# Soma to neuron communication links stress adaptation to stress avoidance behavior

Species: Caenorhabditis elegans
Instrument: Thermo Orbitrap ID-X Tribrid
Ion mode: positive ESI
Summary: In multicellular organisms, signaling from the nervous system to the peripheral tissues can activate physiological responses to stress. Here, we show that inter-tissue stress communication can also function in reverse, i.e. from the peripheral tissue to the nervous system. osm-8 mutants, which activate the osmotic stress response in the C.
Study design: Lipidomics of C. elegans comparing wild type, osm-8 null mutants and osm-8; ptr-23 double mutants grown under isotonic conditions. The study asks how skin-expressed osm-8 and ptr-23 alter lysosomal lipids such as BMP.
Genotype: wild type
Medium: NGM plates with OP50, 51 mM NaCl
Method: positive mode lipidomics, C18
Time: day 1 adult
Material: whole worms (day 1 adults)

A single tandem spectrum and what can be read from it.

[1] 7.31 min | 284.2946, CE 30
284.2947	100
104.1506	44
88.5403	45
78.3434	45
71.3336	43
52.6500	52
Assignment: Ion formula probably C18H38NO+. Possibly formed in the source. Some main peaks are unassigned, so the spectrum may be mixed.
